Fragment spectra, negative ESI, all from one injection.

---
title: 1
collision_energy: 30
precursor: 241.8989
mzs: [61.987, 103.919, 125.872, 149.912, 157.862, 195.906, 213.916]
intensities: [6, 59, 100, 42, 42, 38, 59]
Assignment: Likely inorganic or metal-containing ion. tR 3.9 min.

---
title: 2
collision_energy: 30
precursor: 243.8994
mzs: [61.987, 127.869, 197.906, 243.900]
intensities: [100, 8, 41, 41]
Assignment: Likely inorganic or metal-containing ion. A better scan would help confirm this. tR 3.9 min.

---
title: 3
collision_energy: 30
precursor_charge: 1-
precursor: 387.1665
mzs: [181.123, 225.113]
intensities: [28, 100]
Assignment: C18H27O9-; most likely C18H28O9 as [M-H]-. No structure assigned. tR 3.9 min.

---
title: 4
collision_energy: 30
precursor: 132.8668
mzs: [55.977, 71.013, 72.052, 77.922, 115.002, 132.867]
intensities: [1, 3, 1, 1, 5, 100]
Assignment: No confident match or formula. tR 3.9 min.

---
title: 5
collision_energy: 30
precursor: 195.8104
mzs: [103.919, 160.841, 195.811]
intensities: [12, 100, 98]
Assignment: Likely inorganic or metal-containing ion. tR 3.9 min.

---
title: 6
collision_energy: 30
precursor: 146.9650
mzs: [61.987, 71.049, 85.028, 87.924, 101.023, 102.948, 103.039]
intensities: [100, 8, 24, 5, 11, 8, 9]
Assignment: Likely inorganic or metal-containing ion. A better scan would help confirm this. The spectrum may be mixed. tR 3.9 min.

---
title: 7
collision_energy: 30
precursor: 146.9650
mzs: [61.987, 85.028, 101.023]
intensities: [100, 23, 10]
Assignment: Likely inorganic or metal-containing ion. A better scan would help confirm this. tR 3.9 min.

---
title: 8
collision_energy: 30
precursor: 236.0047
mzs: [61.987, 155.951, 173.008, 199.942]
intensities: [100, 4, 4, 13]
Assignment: Candidate ion formulas, none certain: C6H6NO9- (65% of fragment height); C7H10NO4S2- (65% of fragment height). tR 3.9 min.

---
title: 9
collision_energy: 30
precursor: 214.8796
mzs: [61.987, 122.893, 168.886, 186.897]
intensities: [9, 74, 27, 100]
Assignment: Likely inorganic or metal-containing ion. tR 3.9 min.

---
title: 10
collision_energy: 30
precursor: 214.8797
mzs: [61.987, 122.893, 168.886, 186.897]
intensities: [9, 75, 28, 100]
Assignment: Likely inorganic or metal-containing ion. tR 3.9 min.

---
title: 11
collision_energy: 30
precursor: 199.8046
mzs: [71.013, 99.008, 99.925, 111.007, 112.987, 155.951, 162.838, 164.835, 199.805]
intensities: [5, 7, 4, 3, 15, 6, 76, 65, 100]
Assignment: Likely inorganic or metal-containing ion. tR 4.0 min.

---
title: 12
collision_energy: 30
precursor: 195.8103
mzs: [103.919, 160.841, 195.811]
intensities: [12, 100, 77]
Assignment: Likely inorganic or metal-containing ion. tR 3.9 min.

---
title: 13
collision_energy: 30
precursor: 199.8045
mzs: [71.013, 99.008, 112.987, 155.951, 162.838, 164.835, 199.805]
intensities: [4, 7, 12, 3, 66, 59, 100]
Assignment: Likely inorganic or metal-containing ion. tR 3.9 min.

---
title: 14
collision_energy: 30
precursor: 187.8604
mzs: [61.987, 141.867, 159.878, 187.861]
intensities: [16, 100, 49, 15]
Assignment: Likely inorganic or metal-containing ion. tR 3.9 min.

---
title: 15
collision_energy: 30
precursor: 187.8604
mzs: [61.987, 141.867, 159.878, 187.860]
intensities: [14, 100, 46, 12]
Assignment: Likely inorganic or metal-containing ion. tR 3.9 min.

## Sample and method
Source: Arabidopsis thaliana
Mass spectrometer: Thermo Q Exactive HF hybrid Orbitrap
Sample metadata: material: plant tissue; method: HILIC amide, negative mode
Dataset: Arabidopsis Nit1 knockout metabolomics
Accession: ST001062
